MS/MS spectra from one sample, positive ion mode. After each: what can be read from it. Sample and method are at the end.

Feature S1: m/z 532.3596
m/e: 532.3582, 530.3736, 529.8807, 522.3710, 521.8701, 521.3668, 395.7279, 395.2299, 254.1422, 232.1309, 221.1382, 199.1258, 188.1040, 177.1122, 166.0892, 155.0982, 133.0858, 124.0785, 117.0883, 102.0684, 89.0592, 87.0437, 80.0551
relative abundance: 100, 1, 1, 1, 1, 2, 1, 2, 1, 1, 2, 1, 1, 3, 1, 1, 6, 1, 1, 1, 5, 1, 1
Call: Small ions: 133.0858 C6H13O3+, 89.0592 C4H9O2+, 87.0437 C4H7O2+. Possible markers: 133.0858 (polyethylene glycol unit), 89.0592 (polyethylene glycol unit). tR 8.0 min.

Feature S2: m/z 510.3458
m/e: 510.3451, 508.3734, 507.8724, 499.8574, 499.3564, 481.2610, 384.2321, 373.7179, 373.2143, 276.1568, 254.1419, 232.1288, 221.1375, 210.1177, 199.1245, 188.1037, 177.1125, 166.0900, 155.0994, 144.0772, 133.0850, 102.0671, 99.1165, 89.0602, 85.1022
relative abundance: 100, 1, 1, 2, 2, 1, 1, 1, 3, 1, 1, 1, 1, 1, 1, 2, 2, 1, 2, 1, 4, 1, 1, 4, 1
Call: Ion formula probably C25H54NO5P2+. A better scan would help confirm this. tR 8.1 min.

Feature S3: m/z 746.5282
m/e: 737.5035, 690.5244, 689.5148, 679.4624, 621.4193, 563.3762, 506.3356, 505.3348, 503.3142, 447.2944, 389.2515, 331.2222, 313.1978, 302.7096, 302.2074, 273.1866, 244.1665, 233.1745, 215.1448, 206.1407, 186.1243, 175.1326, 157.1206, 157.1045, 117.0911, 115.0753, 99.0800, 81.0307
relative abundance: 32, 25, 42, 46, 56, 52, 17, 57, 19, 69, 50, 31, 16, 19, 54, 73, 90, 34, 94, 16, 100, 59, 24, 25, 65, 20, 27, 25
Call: Small ions: 117.0911 C6H13O2+, 115.0753 C6H11O2+. tR 8.1 min.

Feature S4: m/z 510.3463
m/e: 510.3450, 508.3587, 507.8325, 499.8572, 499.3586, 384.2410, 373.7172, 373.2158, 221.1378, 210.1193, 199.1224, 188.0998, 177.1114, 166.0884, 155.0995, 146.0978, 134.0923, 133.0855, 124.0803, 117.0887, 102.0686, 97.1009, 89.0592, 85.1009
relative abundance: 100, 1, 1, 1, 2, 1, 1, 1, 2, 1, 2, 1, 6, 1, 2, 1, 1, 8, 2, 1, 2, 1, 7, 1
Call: Ion formula probably C25H54NO5P2+. A better scan would help confirm this. tR 8.1 min.

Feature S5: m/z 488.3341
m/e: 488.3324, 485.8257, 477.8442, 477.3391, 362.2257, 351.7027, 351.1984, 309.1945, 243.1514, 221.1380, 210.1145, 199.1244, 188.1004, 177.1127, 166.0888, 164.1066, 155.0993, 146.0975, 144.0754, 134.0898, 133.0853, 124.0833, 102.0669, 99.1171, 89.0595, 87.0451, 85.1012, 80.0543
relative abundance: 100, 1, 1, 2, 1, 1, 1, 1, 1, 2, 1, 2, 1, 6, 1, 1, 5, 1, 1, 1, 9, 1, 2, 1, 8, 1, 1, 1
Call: Small ions: 99.1171 C7H15+, 89.0595 C4H9O2+, 85.1012 C6H13+. Possible markers: 89.0595 (polyethylene glycol unit). tR 8.1 min.

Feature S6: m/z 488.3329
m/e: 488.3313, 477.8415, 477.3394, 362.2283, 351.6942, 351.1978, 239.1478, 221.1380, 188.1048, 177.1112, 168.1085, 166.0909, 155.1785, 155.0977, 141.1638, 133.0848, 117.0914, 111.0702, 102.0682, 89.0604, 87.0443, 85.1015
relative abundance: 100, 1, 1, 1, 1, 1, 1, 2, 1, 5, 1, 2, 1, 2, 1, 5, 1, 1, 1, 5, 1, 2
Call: Small ions: 141.1638 C10H21+, 117.0914 C6H13O2+, 89.0604 C4H9O2+, 87.0443 C4H7O2+, 85.1015 C6H13+. Possible markers: 89.0604 (polyethylene glycol unit). tR 8.1 min.

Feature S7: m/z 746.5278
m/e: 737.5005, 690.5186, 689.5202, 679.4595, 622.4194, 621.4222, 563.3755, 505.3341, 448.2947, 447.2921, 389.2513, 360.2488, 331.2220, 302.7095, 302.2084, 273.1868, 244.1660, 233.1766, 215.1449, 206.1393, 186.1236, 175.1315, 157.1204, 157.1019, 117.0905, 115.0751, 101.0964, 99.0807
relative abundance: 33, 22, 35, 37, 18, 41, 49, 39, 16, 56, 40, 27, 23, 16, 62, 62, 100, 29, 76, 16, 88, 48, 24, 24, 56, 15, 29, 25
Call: Small ions: 115.0751 C6H11O2+, 101.0964 C6H13O+, 99.0807 C6H11O+. tR 8.1 min.

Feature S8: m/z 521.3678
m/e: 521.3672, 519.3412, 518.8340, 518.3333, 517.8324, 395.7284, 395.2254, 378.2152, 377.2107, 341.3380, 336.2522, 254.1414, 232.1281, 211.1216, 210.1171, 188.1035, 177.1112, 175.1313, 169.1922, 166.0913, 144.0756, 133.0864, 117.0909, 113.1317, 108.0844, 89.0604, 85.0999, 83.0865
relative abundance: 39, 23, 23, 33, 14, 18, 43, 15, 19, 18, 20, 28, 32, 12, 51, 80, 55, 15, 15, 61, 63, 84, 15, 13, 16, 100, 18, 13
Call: Small ions: 133.0864 C6H13O3+, 117.0909 C6H13O2+, 113.1317 C8H17+, 89.0604 C4H9O2+. Possible markers: 133.0864 (polyethylene glycol unit), 89.0604 (polyethylene glycol unit). tR 8.1 min.

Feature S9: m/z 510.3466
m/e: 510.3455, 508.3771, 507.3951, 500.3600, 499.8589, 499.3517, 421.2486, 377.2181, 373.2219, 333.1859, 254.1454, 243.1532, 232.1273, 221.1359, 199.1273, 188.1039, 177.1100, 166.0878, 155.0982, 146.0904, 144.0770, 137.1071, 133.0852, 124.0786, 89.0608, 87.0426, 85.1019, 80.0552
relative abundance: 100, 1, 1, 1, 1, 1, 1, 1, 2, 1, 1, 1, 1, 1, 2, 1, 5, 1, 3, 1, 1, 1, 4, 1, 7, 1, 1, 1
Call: Ion formula probably C25H54NO5P2+. A better scan would help confirm this. tR 8.1 min.

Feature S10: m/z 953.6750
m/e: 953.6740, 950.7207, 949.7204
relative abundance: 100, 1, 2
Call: Ion formula probably C48H98NaO16+. This ion alone may not settle the call. tR 8.1 min.

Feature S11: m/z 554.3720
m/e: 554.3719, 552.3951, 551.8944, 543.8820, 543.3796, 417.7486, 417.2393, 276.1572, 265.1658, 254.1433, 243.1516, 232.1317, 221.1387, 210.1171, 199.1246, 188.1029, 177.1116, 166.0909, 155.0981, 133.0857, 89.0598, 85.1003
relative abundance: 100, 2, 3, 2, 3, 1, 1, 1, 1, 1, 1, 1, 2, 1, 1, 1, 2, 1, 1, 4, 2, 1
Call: Small ions: 133.0857 C6H13O3+, 89.0598 C4H9O2+. Possible markers: 133.0857 (polyethylene glycol unit), 89.0598 (polyethylene glycol unit). tR 8.0 min.

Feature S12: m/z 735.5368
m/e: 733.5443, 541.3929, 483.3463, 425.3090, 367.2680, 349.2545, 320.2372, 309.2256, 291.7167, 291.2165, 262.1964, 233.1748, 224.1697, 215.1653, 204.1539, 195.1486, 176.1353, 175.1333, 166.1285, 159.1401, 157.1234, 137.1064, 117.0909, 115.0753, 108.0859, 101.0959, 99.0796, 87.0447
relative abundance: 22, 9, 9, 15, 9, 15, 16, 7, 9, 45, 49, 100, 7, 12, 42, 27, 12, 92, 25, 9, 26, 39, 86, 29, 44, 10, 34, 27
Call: Small ions: 137.1064 C8H13N2+, 117.0909 C6H13O2+, 115.0753 C6H11O2+, 101.0959 C6H13O+, 87.0447 C4H7O2+. tR 8.1 min.

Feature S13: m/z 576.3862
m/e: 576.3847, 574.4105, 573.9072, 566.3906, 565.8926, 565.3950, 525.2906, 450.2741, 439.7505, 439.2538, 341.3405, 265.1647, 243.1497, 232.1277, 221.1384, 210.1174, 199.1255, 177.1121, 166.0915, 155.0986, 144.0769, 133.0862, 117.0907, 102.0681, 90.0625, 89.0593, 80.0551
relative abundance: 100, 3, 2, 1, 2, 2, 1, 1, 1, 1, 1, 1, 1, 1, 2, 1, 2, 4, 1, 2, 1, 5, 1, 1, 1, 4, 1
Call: Small ions: 133.0862 C6H13O3+, 117.0907 C6H13O2+, 89.0593 C4H9O2+. Possible markers: 133.0862 (polyethylene glycol unit), 89.0593 (polyethylene glycol unit). tR 8.0 min.

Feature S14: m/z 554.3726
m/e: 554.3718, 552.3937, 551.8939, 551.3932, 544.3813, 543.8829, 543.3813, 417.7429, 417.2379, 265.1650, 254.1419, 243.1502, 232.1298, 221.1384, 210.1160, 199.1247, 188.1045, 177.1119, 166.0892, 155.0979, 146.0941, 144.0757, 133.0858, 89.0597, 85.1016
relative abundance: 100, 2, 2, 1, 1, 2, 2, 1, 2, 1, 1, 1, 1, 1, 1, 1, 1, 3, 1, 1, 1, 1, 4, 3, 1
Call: Small ions: 133.0858 C6H13O3+, 89.0597 C4H9O2+, 85.1016 C6H13+. Possible markers: 133.0858 (polyethylene glycol unit), 89.0597 (polyethylene glycol unit). tR 8.0 min.

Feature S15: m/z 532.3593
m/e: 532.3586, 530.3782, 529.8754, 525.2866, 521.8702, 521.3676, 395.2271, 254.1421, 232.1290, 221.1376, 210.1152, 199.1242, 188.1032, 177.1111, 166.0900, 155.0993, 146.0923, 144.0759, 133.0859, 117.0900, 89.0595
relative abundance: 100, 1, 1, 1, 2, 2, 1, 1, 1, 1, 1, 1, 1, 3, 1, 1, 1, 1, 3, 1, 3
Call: Small ions: 146.0923 C5H12N3O2+, 144.0759 C5H10N3O2+, 133.0859 C6H13O3+, 89.0595 C4H9O2+. Possible markers: 133.0859 (polyethylene glycol unit), 89.0595 (polyethylene glycol unit). Formula candidates: C26H50N3O8+ 0.14. tR 8.1 min.

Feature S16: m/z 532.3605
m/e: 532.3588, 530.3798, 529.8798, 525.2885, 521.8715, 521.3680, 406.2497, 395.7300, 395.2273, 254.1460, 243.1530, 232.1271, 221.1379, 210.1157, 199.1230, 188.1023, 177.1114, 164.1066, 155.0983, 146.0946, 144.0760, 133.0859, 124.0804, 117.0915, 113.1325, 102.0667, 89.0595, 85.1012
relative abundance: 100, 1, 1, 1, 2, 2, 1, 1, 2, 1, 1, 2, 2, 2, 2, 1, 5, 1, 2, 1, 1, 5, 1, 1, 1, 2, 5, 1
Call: Small ions: 144.0760 C5H10N3O2+, 133.0859 C6H13O3+, 117.0915 C6H13O2+, 113.1325 C8H17+, 89.0595 C4H9O2+, 85.1012 C6H13+. Possible markers: 133.0859 (polyethylene glycol unit), 89.0595 (polyethylene glycol unit). tR 8.0 min.

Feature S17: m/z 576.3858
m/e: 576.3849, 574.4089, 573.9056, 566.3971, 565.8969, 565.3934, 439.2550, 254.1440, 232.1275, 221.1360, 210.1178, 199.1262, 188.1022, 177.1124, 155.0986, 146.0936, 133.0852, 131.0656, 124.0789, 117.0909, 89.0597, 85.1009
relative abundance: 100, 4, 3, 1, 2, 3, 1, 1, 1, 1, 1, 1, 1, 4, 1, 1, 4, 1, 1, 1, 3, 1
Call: Small ions: 117.0909 C6H13O2+, 89.0597 C4H9O2+, 85.1009 C6H13+. Possible markers: 89.0597 (polyethylene glycol unit). tR 8.1 min.

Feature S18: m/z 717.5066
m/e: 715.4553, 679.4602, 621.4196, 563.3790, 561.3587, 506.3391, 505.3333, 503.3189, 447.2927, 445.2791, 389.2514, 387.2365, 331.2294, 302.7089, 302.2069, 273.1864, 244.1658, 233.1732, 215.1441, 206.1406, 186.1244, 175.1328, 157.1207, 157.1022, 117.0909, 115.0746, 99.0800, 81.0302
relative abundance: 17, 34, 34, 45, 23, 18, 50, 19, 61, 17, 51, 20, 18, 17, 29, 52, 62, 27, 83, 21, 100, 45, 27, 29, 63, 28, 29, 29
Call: Small ions: 117.0909 C6H13O2+. tR 8.0 min.

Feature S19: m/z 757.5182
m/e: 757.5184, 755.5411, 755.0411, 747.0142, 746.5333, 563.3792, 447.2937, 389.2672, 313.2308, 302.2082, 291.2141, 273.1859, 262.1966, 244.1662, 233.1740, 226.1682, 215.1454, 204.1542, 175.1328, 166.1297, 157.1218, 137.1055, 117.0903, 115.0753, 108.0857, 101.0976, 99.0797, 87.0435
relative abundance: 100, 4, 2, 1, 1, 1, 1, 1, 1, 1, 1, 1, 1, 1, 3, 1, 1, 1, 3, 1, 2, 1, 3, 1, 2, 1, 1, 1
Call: Small ions: 115.0753 C6H11O2+, 87.0435 C4H7O2+. tR 8.1 min.
